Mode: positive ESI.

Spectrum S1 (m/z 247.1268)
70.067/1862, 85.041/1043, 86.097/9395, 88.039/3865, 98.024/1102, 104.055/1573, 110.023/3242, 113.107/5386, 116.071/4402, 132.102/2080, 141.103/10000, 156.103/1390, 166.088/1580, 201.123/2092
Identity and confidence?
Low-mass fragments fit 132.102 C6H14NO2+, 86.097 C5H12N+. RT = 0.7 min

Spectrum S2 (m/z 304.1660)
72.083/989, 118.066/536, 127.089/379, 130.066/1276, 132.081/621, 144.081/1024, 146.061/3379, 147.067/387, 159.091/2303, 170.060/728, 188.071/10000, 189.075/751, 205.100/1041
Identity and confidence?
[M+H]+ of C16H21N3O3; a weak lead is Val-trp, CC(C)C(N)C(=O)NC(Cc1c[nH]c2ccccc12)C(=O)O or something close to it. Class: Carboxylic acids and derivatives. RT = 2.6 min.
Structure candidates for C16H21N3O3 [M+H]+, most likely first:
- Val-trp, CC(C)C(N)C(=O)NC(Cc1c[nH]c2ccccc12)C(=O)O: 0.63
- 2-(2-aminopentanoylamino)-3-(1H-indol-3-yl)propanoic acid, CCCC(N)C(=O)NC(Cc1c[nH]c2ccccc12)C(=O)O: 0.07
- tryptophylvaline, CC(C)C(NC(=O)C(N)Cc1c[nH]c2ccccc12)C(=O)O: 0.04
- none of these: 0.26
Peak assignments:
- 188.071 = C11H10NO2+ loss of C5H12N2O
- 170.060 = C11H8NO+ loss of C5H14N2O2
- 146.061 = C9H8NO+ loss of C7H14N2O2
- 144.081 = C10H10N+ loss of C6H12N2O3
- 132.081 = C9H10N+ loss of C7H12N2O3
- 130.066 = C9H8N+ loss of C7H14N2O3
- 118.066 = C8H8N+ loss of C8H14N2O3

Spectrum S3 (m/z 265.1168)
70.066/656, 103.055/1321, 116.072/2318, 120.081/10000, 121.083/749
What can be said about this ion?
C11H18N2NaO4+; most likely C11H18N2O4 as [M+Na]+. No structure assigned. Class: Carboxylic acids and derivatives. Another ion of the same compound would help confirm this. RT = 2.7 min.
Peak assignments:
- 120.081 = C8H10N+ loss of C3H8NNaO4
- 116.072 = C5H10NO2+ loss of C6H8NNaO2
- 103.055 = C8H7+ loss of C3H11N2NaO4
- 70.066 = C4H8N+ loss of C7H10NNaO4

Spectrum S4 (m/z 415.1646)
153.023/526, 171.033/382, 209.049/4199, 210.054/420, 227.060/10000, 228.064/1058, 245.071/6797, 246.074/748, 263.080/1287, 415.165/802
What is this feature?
Likely metal adduct ion. A better scan would help confirm this. RT = 3.6 min

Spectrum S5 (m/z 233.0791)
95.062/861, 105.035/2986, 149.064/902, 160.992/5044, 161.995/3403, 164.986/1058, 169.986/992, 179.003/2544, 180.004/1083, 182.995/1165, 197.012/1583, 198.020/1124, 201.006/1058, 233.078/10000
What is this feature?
Ion formula C11H14NaO4+; adduct and structure open. Some main peaks are unassigned, so the spectrum may be mixed. RT = 3.7 min

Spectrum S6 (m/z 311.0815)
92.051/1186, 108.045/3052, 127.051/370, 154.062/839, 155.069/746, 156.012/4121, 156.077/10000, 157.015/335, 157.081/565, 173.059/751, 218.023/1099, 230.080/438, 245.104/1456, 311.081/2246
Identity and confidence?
Likely Sulfadimethoxine, COc1cc(NS(=O)(=O)c2ccc(N)cc2)nc(OC)n1 (C12H14N4O4S, [M+H]+). Class: Benzene and substituted derivatives. RT = 3.9 min.
Structure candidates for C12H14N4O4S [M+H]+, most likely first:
- Sulfadimethoxine, COc1cc(NS(=O)(=O)c2ccc(N)cc2)nc(OC)n1: 0.79
- sulphamoprine, COc1cc(OC)nc(NS(=O)(=O)c2ccc(N)cc2)n1: 0.09
- Sulfadoxine, COc1ncnc(NS(=O)(=O)c2ccc(N)cc2)c1OC: 0.05
- none of these: 0.07
Peak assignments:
- 311.081 = C12H15N4O4S+ (precursor)
- 245.104 = C12H13N4O2+ loss of H2O2S
- 218.023 = C6H8N3O4S+ (piece *S(=O)(=O)Nc1cc(OC)nc(OC)n1)
- 156.077 = C6H10N3O2+ (piece *Nc1cc(OC)nc(OC)n1)
- 156.012 = C6H6NO2S+ (piece *S(=O)(=O)c1ccc(N)cc1)
- 154.062 = C6H8N3O2+ (piece *Nc1cc(OC)nc(OC)n1)
- 108.045 = C6H6NO+
- 92.051 = C6H6N+ (piece *c1ccc(N)cc1)

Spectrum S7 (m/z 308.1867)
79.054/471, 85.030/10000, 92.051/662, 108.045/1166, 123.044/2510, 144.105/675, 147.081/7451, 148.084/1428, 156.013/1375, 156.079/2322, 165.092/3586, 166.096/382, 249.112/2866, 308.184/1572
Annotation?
A weak lead: CAR 10:4, C17H25NO4, [M+H]+. A better scan would help confirm this. RT = 4.0 min.
Peak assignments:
- 308.184 = C17H26NO4+ (precursor)
- 165.092 = C10H13O2+ loss of C7H13NO2
- 147.081 = C10H11O+ loss of C7H15NO3
- 123.044 = C7H7O2+ loss of C10H19NO2
- 108.045 = C6H6NO+
- 85.030 = C4H5O2+
- 79.054 = C6H7+

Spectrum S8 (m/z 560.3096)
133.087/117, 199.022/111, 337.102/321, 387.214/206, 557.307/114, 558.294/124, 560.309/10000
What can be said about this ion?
Ion formula probably C27H46NO11+. A better scan would help confirm this. RT = 4.0 min

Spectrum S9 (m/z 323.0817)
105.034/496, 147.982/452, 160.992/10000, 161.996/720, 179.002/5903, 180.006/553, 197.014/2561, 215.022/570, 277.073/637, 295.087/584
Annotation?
Likely metal adduct ion. RT = 4.6 min

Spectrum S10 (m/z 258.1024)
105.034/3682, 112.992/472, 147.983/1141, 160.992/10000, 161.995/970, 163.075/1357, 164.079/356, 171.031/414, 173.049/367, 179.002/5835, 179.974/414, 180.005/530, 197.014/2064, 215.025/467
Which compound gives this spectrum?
Likely metal adduct ion. RT = 4.7 min

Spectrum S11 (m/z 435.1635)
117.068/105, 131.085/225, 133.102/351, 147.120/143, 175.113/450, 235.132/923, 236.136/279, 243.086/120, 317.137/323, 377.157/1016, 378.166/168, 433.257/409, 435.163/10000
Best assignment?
Ion formula probably C20H28NaO9+. RT = 4.8 min.
Peak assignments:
- 435.163 = C20H28NaO9+ (precursor)
- 378.166 = C18H27NaO7+•
- 317.137 = C16H22NaO5+ loss of C4H6O4
- 235.132 = C12H20NaO3+
- 175.113 = C12H15O+
- 133.102 = C10H13+

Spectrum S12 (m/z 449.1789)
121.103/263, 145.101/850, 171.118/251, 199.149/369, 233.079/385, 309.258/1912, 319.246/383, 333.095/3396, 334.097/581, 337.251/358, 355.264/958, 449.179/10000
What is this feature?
Ion formula probably C21H30NaO9+. RT = 5.1 min.
Peak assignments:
- 449.179 = C21H30NaO9+ (precursor)
- 333.095 = C15H18NaO7+ loss of C6H12O2
- 233.079 = C11H14NaO4+
- 199.149 = C15H19+
- 171.118 = C13H15+
- 145.101 = C11H13+

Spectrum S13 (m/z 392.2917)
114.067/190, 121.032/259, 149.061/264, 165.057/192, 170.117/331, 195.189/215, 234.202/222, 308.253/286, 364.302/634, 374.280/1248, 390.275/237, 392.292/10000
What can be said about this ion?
Ion formula probably C22H38N3O3+. A better scan would help confirm this. RT = 5.2 min

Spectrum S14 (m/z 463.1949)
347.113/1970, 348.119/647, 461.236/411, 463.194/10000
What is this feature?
Ion formula probably C22H32NaO9+. RT = 5.4 min.
Peak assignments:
- 463.194 = C22H32NaO9+ (precursor)
- 347.113 = C16H20NaO7+ loss of C6H12O2

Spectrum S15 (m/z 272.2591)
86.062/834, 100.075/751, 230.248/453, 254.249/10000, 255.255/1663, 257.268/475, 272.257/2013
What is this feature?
C16H34NO2+; most likely C16H33NO2 as [M+H]+. No structure assigned. RT = 5.4 min.
Structure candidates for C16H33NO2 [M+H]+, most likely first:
- CCCCCCCCCCCCN1CCOC(O)C1 (in silico): 0.11
- none of these: 0.89
Peak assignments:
- 272.257 = C16H34NO2+ (precursor)
- 254.249 = C16H32NO+ loss of H2O
- 230.248 = C14H32NO+ loss of C2H2O

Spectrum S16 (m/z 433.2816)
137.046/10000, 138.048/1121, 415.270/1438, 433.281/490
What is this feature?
Ion formula probably C23H37N4O4+. RT = 5.6 min.
Peak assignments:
- 433.281 = C23H37N4O4+ (precursor)
- 137.046 = C5H5N4O+

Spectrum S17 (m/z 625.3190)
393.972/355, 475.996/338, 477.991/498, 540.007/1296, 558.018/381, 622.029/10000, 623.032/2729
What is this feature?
Ion formula probably C30H50NaO12+. Another ion of the same compound would help confirm this. Some main peaks are unassigned, so the spectrum may be mixed. RT = 5.9 min

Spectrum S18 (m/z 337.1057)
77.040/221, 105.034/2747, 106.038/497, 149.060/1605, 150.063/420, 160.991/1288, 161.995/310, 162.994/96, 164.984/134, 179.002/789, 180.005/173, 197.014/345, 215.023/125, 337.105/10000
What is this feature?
Likely Diethylene glycol dibenzoate, O=C(OCCOCCOC(=O)c1ccccc1)c1ccccc1 (C18H18O5, [M+Na]+). Class: Benzene and substituted derivatives. RT = 6.1 min.
Structure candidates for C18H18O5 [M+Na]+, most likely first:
- Diethylene glycol dibenzoate, O=C(OCCOCCOC(=O)c1ccccc1)c1ccccc1: 0.86
- none of these: 0.14
Peak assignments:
- 337.105 = C18H18NaO5+ (precursor)
- 149.060 = C9H9O2+ (piece *CCOC(=O)c1ccccc1)
- 105.034 = C7H5O+ benzoyl

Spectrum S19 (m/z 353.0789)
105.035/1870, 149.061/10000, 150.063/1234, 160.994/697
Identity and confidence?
Likely Diethylene glycol dibenzoate, O=C(OCCOCCOC(=O)c1ccccc1)c1ccccc1 (C18H18O5, [M+K]+). RT = 6.1 min.
Structure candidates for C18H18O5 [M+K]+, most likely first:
- Diethylene glycol dibenzoate, O=C(OCCOCCOC(=O)c1ccccc1)c1ccccc1: 0.84
- none of these: 0.16
Peak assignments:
- 149.061 = C9H9O2+ (piece *CCOC(=O)c1ccccc1)
- 105.035 = C7H5O+ benzoyl

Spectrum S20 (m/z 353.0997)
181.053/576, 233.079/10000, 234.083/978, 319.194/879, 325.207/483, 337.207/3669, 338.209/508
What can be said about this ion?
C18H18NaO6+; most likely C18H18O6 as [M+Na]+. No structure assigned. RT = 6.2 min.
Structure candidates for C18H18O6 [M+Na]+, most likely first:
- 4-(2-hydroxybenzoyl)oxybutyl 2-hydroxybenzoate, O=C(OCCCCOC(=O)c1ccccc1O)c1ccccc1O (in silico): 0.07
- 3-(2-hydroxybenzoyl)oxybutyl 2-hydroxybenzoate, CC(CCOC(=O)c1ccccc1O)OC(=O)c1ccccc1O: 0.05
- none of these: 0.88
Peak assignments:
- 233.079 = C11H14NaO4+ loss of C7H4O2

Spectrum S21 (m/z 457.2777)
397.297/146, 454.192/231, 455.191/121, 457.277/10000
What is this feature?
Ion formula C22H42NaO8+; adduct and structure open. A better scan would help confirm this. RT = 6.7 min

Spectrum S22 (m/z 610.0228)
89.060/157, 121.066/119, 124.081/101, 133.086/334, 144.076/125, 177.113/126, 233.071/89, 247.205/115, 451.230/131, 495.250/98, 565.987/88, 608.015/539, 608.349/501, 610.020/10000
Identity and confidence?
Low-mass fragments fit 121.066 C8H9O+, 89.060 C4H9O2+. RT = 6.9 min

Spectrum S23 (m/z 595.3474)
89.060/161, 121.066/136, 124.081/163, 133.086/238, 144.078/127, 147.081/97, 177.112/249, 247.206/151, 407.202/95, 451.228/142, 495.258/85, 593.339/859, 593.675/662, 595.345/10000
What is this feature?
Low-mass fragments fit 144.078 C5H10N3O2+, 121.066 C8H9O+, 89.060 C4H9O2+. RT = 6.9 min

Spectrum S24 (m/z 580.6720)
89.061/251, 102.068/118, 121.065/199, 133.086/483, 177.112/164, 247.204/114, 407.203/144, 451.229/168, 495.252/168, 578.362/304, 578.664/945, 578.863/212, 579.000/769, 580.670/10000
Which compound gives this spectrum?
Low-mass fragments fit 121.065 C8H9O+. RT = 6.9 min

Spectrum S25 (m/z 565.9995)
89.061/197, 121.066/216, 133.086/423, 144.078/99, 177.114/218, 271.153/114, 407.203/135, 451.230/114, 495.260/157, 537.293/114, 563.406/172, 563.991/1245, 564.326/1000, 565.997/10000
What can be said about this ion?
Low-mass fragments fit 133.086 C6H13O3+, 121.066 C8H9O+. RT = 6.9 min

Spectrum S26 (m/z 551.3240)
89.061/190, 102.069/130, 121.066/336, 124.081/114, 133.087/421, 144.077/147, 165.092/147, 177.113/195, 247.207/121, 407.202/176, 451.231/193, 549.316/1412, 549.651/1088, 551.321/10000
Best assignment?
Low-mass fragments fit 165.092 C10H13O2+, 144.077 C5H10N3O2+, 133.087 C6H13O3+, 121.066 C8H9O+, 89.061 C4H9O2+. RT = 6.9 min

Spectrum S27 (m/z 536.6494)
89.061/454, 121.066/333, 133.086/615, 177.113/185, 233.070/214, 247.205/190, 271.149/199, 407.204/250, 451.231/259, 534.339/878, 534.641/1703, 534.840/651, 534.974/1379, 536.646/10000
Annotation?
Low-mass fragments fit 133.086 C6H13O3+, 121.066 C8H9O+. RT = 6.9 min

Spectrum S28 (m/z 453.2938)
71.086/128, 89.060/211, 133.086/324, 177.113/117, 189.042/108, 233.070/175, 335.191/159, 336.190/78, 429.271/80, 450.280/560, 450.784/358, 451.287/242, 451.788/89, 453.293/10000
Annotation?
Low-mass fragments fit 133.086 C6H13O3+, 89.060 C4H9O2+, 71.086 C5H11+. RT = 7.2 min

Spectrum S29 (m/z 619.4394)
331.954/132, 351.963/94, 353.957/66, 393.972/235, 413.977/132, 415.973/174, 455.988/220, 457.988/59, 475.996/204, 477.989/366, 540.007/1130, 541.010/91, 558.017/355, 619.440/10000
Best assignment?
Ion formula probably C31H64NaO10+. Another ion of the same compound would help confirm this. RT = 7.3 min

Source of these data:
Species: Homo sapiens
Mass spectrometer: maXis
Sample: clinical group: pregnant; treatment: before probiotic supplement; material: vaginal swab; method: C18 RP-UHPLC, positive, Bruker maXis Impact
Title: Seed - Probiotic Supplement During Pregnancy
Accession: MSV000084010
